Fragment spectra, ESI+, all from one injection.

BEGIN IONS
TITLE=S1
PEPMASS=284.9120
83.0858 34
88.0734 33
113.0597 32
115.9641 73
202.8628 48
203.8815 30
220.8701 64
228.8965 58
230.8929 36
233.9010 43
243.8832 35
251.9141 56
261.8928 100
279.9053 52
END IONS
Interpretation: Reads as inorganic or metal-containing ion. (p = 0.65). Eluted at 9.5 min.

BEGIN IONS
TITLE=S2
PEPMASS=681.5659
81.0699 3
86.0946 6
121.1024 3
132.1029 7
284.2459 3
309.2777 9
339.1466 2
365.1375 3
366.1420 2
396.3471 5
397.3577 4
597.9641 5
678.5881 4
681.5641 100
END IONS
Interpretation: By mass alone: 81.0699 C6H9+. Eluted at 9.5 min.

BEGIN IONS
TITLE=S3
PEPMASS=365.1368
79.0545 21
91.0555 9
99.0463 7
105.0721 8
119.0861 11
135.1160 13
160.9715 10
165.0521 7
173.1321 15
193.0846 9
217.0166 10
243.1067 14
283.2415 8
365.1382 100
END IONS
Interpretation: Best ion formula, uncertain: C20H22NaO5+. Eluted at 9.5 min.

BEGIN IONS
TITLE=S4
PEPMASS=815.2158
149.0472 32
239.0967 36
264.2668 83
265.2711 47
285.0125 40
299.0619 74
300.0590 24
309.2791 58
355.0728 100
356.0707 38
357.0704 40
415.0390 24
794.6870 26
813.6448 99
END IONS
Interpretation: Reads as siloxane background ion. (p = 0.95). Eluted at 9.5 min.

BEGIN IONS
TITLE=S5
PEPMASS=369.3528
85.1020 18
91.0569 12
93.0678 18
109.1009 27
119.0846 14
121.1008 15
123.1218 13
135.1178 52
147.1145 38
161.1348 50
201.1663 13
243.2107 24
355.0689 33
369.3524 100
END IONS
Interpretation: The ion is C27H45+. Eluted at 9.5 min.

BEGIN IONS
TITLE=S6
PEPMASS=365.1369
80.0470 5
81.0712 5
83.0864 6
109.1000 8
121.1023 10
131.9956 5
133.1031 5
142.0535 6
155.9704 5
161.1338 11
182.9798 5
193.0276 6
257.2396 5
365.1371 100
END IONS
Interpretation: Best ion formula, uncertain: C20H22NaO5+. A better scan would help confirm this. Eluted at 9.5 min.

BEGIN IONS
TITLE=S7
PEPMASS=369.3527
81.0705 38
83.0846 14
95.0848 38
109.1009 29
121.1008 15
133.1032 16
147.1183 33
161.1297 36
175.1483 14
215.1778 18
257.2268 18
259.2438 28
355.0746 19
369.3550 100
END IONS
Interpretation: By mass alone: 121.1008 C9H13+, 109.1009 C8H13+, 81.0705 C6H9+. Eluted at 9.5 min.

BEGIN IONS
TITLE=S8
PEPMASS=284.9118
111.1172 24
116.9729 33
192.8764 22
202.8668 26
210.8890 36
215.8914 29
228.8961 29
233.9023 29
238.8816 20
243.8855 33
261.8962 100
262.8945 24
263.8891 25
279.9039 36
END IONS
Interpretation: Reads as inorganic or metal-containing ion. (p = 0.65). Eluted at 9.5 min.

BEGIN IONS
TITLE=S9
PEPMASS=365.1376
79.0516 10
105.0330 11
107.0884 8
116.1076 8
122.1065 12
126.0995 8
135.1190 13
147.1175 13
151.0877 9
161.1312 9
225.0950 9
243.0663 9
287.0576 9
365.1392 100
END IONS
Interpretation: By mass alone: 147.1175 C11H15+, 116.1076 C6H14NO+. Eluted at 9.5 min.

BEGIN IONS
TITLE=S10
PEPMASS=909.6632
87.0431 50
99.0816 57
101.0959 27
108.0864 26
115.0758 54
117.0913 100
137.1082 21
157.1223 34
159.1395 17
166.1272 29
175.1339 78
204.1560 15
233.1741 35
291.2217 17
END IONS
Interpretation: By mass alone: 157.1223 C9H17O2+, 137.1082 C8H13N2+, 117.0913 C6H13O2+, 115.0758 C6H11O2+. Eluted at 9.5 min.

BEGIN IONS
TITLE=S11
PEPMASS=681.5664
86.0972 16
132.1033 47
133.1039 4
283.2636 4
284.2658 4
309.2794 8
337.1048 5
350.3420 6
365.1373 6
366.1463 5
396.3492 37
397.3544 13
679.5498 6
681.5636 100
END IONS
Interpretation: By mass alone: 86.0972 C5H12N+. Eluted at 9.5 min.

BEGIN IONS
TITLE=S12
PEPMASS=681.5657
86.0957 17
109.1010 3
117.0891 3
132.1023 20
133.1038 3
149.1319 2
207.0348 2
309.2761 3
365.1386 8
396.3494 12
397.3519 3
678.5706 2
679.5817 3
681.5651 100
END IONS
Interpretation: By mass alone: 132.1023 C6H14NO2+, 109.1010 C8H13+. Eluted at 9.5 min.

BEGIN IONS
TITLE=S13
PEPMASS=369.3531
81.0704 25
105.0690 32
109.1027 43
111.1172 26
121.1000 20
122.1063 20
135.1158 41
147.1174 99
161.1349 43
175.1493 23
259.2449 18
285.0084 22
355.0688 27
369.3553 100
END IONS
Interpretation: By mass alone: 147.1174 C11H15+, 111.1172 C8H15+, 81.0704 C6H9+. Eluted at 9.5 min.

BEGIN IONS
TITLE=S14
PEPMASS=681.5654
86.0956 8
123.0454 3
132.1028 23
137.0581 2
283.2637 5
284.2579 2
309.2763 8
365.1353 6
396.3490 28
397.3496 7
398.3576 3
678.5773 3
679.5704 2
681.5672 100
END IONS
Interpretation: By mass alone: 132.1028 C6H14NO2+. Eluted at 9.5 min.

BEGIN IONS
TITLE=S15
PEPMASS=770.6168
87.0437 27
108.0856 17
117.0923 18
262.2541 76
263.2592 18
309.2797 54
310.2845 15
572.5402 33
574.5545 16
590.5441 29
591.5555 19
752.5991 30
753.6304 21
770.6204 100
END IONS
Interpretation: Ion C44H84NO9+, likely [M+H]+ of C44H83NO9; structure open. Class: Sphingolipids. (p = 0.82). Eluted at 9.5 min.
Peaks:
  m/z 87.0437 C4H7O2+
  m/z 262.2541 C18H32N+
  m/z 309.2797 C20H37O2+
  m/z 572.5402 C38H70NO2+ (loss of C6H14O7)
  m/z 574.5545 C38H72NO2+ (loss of C6H12O7)
  m/z 590.5441 C42H70O+•
  m/z 770.6204 precursor

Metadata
Organism: Homo sapiens
Acquired on: maXis
Material: stool
Recent antibiotic use: <6 months
Extract: ethanol extraction
Title: CMI - UVA Fecal Metabolomics 10.11.2018
MassIVE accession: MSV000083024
